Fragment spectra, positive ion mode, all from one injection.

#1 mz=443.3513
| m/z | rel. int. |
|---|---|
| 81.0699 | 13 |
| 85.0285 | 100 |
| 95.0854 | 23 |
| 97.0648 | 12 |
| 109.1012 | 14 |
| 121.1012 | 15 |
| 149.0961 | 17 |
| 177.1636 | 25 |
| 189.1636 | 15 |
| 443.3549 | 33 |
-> Fragments: 189.1636 C14H21+, 177.1636 C13H21+, 149.0961 C10H13O+, 121.1012 C9H13+, 95.0854 C7H11+, 85.0285 C4H5O2+. C29H47O3+; most likely C29H46O3 as [M+H]+. No structure assigned. (p = 0.71). RT 6.1 min.

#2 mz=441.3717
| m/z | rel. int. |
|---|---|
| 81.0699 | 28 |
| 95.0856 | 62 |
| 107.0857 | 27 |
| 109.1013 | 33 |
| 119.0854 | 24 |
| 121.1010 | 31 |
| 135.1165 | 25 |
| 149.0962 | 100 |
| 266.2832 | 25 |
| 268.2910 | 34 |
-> Peaks explained: 149.0962 C10H13O+, 121.1010 C9H13+, 109.1013 C8H13+, 107.0857 C8H11+, 95.0856 C7H11+, 81.0699 C6H9+. C30H49O2+; most likely C30H48O2 as [M+H]+. No structure assigned. Class: Prenol lipids. (p = 0.78). RT 6.4 min.
Candidates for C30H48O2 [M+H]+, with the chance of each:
  0.08 allobetulone, CC1(C)CCC23CCC4(C)C(CCC5C6(C)CCC(=O)C(C)(C)C6CCC54C)C2C1OC3
  0.06 Canophyllal, CC1C(=O)CCC2C1(C)CCC1C2(C)CCC2(C)C3CC(C)(C)CCC3(C=O)CCC12C
  0.86 other

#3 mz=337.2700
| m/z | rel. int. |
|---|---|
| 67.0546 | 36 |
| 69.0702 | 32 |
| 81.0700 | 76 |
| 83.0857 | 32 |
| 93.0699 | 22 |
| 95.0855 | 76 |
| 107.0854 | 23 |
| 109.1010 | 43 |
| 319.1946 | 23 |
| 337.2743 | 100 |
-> Low-mass fragments fit 109.1010 C8H13+, 107.0854 C8H11+, 95.0855 C7H11+, 93.0699 C7H9+, 83.0857 C6H11+, 81.0700 C6H9+, 69.0702 C5H9+, 67.0546 C5H7+. RT 6.4 min.

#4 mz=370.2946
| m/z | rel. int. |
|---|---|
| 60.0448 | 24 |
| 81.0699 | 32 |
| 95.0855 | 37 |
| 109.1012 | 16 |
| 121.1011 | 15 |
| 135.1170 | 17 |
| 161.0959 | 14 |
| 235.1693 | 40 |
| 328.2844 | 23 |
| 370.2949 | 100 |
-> Mass differences fit C2H2O to 328.2844. Main product ions: 95.0855 C7H11+, 81.0699 C6H9+, 60.0448 C2H6NO+. Ion formula C21H40NO4+; adduct and structure open. (p = 0.93). RT 6.3 min.

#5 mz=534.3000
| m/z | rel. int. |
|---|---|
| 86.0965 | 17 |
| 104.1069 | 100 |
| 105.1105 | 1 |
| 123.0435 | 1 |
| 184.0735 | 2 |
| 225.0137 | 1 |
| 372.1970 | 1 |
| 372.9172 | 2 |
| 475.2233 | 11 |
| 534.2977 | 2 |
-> Low-mass fragments fit 104.1069 C5H14NO+, 86.0965 C5H12N+. Possible markers: 104.1069 (choline). RT 6.2 min.

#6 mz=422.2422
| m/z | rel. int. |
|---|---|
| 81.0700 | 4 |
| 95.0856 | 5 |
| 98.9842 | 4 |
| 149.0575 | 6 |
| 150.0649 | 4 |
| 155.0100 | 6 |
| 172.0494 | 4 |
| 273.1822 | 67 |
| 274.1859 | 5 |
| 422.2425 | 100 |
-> Low-mass fragments fit 95.0856 C7H11+, 81.0700 C6H9+. RT 6.9 min.

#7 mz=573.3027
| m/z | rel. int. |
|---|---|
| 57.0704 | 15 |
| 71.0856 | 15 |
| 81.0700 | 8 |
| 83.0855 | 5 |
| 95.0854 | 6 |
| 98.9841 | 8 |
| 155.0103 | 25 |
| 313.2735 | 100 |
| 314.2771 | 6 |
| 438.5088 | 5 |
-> Likely the lipid LPI 16:0 (C25H49O12P, [M+H]+). (p = 0.78). RT 6.1 min.

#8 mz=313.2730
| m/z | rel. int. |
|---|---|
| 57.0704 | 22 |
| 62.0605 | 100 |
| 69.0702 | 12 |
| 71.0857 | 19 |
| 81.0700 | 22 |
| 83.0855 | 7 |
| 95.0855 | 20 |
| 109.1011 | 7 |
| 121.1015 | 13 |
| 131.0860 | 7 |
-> C19H37O3+; most likely C19H36O3 as [M+H]+. No structure assigned. (p = 0.84). RT 7.1 min.

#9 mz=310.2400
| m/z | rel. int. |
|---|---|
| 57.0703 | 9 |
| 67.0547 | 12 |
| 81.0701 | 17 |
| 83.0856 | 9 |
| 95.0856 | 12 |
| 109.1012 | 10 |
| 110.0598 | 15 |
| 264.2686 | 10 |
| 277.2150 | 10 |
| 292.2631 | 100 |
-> Low-mass fragments fit 110.0598 C6H8NO+, 109.1012 C8H13+, 95.0856 C7H11+, 83.0856 C6H11+, 81.0701 C6H9+, 67.0547 C5H7+, 57.0703 C4H9+. RT 7.0 min.

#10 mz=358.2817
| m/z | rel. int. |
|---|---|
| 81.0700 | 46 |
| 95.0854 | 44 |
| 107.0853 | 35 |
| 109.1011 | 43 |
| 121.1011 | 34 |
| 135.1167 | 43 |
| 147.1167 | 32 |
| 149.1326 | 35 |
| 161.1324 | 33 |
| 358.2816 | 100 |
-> Low-mass fragments fit 161.1324 C12H17+, 149.1326 C11H17+, 135.1167 C10H15+, 121.1011 C9H13+, 109.1011 C8H13+, 107.0853 C8H11+, 95.0854 C7H11+, 81.0700 C6H9+. RT 5.8 min.

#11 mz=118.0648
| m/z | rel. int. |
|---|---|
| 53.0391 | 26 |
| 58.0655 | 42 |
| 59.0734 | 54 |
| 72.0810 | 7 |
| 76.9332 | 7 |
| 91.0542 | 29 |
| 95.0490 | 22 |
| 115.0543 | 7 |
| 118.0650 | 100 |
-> Mass differences fit HCN to 91.0542. Fragments: 91.0542 C7H7+, 53.0391 C4H5+. Ion formula C8H8N+; adduct and structure open. RT 7.2 min.

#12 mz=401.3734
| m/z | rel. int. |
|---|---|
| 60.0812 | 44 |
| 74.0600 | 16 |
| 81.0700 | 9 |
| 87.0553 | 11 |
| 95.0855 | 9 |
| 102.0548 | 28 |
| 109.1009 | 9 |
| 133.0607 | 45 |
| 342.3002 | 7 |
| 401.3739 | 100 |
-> Mass differences fit C3H9N to 342.3002. Low-mass fragments fit 109.1009 C8H13+, 102.0548 C4H8NO2+, 95.0855 C7H11+, 87.0553 C3H7N2O+, 81.0700 C6H9+, 74.0600 C3H8NO+, 60.0812 C3H10N+. Candidate ion formulas, none certain: C23H49N2O3+ (100% of fragment height). The first would be C23H48N2O3 as [M+H]+. RT 5.8 min.

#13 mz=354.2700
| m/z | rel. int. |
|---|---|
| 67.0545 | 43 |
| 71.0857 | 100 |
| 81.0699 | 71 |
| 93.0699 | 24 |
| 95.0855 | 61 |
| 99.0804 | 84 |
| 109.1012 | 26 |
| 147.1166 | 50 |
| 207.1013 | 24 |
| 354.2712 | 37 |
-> Tentative composition C21H37O4+. The selected precursor is its M+1 isotope peak. (p = 0.89). RT 6.3 min.

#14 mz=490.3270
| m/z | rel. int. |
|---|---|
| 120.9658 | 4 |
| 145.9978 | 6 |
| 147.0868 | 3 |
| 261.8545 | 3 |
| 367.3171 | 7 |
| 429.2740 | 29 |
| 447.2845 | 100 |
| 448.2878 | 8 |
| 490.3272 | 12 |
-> Fragments: 447.2845 C21H45NaO6P+, 429.2740 C21H43NaO5P+. Likely the lipid LPE O-18:0 (C23H50NO6P, [M+Na]+). (p = 0.83). RT 7.0 min.

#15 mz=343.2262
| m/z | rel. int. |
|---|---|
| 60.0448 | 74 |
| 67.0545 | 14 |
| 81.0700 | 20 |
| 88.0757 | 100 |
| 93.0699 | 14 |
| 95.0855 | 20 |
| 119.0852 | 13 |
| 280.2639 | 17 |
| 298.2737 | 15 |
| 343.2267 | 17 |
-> Main product ions: 95.0855 C7H11+, 81.0700 C6H9+. Tentative composition C22H31O3+. Much of the strong signal is not assigned to this ion. RT 5.9 min.

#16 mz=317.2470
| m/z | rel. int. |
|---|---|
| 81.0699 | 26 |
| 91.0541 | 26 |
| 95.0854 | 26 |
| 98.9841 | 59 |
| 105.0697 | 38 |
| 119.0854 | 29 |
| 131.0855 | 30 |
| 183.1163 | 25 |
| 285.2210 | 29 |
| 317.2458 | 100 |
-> Mass differences fit CH4O to 285.2210. Ion formula C21H33O2+; adduct and structure open. (p = 1.00). RT 7.2 min.

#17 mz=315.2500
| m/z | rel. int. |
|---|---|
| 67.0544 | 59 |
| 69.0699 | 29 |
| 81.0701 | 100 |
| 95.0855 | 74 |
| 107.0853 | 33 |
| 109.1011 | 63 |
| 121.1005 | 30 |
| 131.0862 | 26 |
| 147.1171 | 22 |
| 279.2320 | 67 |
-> Low-mass fragments fit 109.1011 C8H13+, 107.0853 C8H11+, 95.0855 C7H11+, 81.0701 C6H9+, 69.0699 C5H9+, 67.0544 C5H7+. RT 5.9 min.

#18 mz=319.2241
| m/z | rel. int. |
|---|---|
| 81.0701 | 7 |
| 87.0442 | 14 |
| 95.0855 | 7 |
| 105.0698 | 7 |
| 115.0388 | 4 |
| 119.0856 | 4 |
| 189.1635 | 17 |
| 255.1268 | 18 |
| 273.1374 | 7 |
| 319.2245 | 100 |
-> Ion formula C18H32NaO3+; adduct and structure open. This ion alone may not settle the call. (p = 0.94). RT 6.9 min.

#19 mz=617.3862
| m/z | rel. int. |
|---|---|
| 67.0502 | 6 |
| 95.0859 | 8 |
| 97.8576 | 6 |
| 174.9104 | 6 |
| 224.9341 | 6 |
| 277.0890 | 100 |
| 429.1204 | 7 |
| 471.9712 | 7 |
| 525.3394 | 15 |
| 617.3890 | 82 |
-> Low-mass fragments fit 95.0859 C7H11+. Candidate ion formulas, none certain: C36H57O6S+ (52% of fragment height). RT 6.3 min.

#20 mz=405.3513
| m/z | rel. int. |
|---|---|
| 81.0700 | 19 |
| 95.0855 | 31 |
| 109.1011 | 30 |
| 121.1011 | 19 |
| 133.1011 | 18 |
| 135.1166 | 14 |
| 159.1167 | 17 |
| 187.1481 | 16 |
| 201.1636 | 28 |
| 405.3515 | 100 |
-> C30H45+; most likely C30H48O2 as [M+H-2H2O]+. No structure assigned. (p = 0.78). RT 7.1 min.

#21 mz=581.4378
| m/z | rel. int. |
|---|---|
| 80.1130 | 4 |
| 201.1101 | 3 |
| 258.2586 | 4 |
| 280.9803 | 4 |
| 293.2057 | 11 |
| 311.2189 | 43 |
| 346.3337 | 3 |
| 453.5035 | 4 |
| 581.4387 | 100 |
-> Peaks explained: 311.2189 C16H32NaO4+, 201.1101 C8H18NaO4+. Tentative composition C32H62NaO7+. (p = 0.72). RT 6.5 min.
Candidates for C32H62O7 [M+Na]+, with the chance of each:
  0.04 CCCCCCCCOC1(C(C)OC(C)C2(OCCCCCCCC)CCC(COC)O2)CCC(COC)O1
  0.03 CCCCCCC(C)OC1(C(C)OC(C)C2(OC(C)CCCCCC)CCC(COC)O2)CCC(COC)O1
  0.03 CCCCCCCCCC(O)(CO)CCC(C)C(=O)OC(CO)(CCCCCCCCC)CCC(C)C(=O)O (in silico)
  0.90 other

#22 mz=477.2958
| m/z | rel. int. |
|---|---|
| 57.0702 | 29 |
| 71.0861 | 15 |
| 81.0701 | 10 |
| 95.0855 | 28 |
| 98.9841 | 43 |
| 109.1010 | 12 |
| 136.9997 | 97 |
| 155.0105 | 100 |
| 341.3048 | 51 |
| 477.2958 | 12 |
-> Low-mass fragments fit 109.1010 C8H13+, 95.0855 C7H11+, 81.0701 C6H9+, 71.0861 C5H11+, 57.0702 C4H9+. Candidate ion formulas, none certain: C24H46O7P+ (89% of fragment height). RT 7.3 min.

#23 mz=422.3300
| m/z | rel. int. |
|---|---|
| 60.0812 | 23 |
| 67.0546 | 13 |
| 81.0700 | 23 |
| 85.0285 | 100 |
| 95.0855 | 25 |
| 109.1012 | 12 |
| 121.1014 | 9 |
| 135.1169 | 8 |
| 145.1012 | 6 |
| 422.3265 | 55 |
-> Low-mass fragments fit 135.1169 C10H15+, 121.1014 C9H13+, 109.1012 C8H13+, 95.0855 C7H11+, 85.0285 C4H5O2+, 81.0700 C6H9+, 67.0546 C5H7+, 60.0812 C3H10N+. Possible markers: 85.0285 (the acylcarnitine marker). RT 6.1 min.

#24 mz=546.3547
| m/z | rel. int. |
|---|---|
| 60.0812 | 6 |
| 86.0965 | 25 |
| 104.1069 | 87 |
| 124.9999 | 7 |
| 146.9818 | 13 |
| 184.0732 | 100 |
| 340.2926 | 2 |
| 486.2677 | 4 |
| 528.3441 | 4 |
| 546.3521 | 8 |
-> Likely the lipid LPC 20:3 (C28H52NO7P, [M+H]+). (p = 0.71). RT 6.3 min.

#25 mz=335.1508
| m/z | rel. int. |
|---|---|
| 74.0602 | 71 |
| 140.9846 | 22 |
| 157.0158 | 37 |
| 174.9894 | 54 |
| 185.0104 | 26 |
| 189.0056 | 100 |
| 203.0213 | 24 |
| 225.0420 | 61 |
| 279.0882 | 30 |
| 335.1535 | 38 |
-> Reads as nickel adduct ion (NiC16H27N3O+). (p = 0.84). RT 7.5 min.

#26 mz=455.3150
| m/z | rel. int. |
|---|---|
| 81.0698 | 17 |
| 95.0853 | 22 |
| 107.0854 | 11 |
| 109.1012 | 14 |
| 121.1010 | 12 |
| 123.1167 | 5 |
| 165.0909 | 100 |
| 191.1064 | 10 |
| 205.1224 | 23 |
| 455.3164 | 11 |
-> Fragment formulas: 205.1224 C13H17O2+, 165.0909 C10H13O2+. Tentatively 13'-carboxy-alpha-tocotrienol, CC(=CCCC(C)=CCCC1(C)CCc2c(C)c(O)c(C)c(C)c2O1)CCC=C(C)C(=O)O or a related isomer (C29H42O4, [M+H]+). Class: Prenol lipids. (p = 0.51). RT 7.4 min.
Candidates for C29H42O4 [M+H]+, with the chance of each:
  0.19 13'-carboxy-alpha-tocotrienol, CC(=CCCC(C)=CCCC1(C)CCc2c(C)c(O)c(C)c(C)c2O1)CCC=C(C)C(=O)O
  0.07 CC(=CCCC1(C)CCc2cc(O)c(C)c(C)c2O1)CCC=C(C)CC(C)C=C(C)C(=O)O
  0.74 other

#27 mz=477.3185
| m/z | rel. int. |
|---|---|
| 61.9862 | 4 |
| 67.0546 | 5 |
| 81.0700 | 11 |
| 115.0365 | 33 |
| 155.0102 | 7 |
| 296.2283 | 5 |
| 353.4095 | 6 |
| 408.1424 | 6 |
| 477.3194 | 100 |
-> Low-mass fragments fit 81.0700 C6H9+, 67.0546 C5H7+. RT 6.6 min.

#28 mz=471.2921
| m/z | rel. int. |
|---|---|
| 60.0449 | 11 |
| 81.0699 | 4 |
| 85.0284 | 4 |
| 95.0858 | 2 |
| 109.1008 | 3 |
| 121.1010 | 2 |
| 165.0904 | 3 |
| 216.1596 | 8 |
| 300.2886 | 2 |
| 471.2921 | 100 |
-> Low-mass fragments fit 121.1010 C9H13+, 109.1008 C8H13+, 95.0858 C7H11+, 85.0284 C4H5O2+, 81.0699 C6H9+, 60.0449 C2H6NO+. RT 6.4 min.

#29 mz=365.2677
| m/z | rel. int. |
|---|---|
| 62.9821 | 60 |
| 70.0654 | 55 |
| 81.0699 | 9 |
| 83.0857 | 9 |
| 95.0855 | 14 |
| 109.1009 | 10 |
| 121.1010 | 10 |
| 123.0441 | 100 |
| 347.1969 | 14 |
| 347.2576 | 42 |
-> Mass differences fit H2O to 347.2576. Low-mass fragments fit 123.0441 C7H7O2+, 121.1010 C9H13+, 109.1009 C8H13+, 95.0855 C7H11+, 83.0857 C6H11+, 81.0699 C6H9+, 70.0654 C4H8N+. Possible markers: 70.0654 (proline immonium). RT 6.6 min.

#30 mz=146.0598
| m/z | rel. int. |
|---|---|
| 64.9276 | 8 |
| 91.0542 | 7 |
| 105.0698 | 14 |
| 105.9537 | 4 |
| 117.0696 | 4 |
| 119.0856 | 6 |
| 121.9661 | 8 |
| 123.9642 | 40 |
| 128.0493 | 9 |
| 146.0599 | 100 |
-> Mass differences fit H2O to 128.0493. Fragment formulas: 128.0493 C9H6N+, 91.0542 C7H7+. Ion formula C9H8NO+; adduct and structure open. RT 6.7 min.

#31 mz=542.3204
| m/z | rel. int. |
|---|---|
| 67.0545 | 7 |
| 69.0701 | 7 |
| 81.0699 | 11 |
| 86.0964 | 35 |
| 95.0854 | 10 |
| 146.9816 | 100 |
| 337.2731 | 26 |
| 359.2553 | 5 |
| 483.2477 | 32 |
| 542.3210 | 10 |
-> Mass differences fit C3H9N to 483.2477. Likely the lipid LPC 18:2 (C26H50NO7P, [M+Na]+). (p = 0.85). RT 5.9 min.

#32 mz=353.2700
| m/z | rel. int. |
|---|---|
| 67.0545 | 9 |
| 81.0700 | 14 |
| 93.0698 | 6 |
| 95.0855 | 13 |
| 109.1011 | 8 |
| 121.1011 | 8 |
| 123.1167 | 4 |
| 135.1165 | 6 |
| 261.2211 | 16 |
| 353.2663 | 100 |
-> Low-mass fragments fit 135.1165 C10H15+, 123.1167 C9H15+, 121.1011 C9H13+, 109.1011 C8H13+, 95.0855 C7H11+, 93.0698 C7H9+, 81.0700 C6H9+, 67.0545 C5H7+. RT 6.9 min.

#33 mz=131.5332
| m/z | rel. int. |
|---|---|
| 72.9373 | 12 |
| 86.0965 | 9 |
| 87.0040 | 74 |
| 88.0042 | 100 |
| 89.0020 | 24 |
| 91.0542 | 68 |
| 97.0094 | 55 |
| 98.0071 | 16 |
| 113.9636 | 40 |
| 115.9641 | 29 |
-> Unknown. RT 6.0 min.

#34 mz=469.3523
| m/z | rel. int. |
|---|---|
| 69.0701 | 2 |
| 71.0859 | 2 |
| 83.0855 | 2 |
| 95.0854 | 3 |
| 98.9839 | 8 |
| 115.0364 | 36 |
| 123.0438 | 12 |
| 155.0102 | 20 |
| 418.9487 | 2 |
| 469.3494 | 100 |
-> Low-mass fragments fit 123.0438 C7H7O2+, 95.0854 C7H11+, 83.0855 C6H11+, 71.0859 C5H11+, 69.0701 C5H9+. RT 7.3 min.

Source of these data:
Source: Homo sapiens
MS platform: Q Exactive
Preparation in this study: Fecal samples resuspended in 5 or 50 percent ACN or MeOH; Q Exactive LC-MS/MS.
This injection: material: feces; extract: 50% acetonitrile
Data set: Fecal characterization test dataset
MassIVE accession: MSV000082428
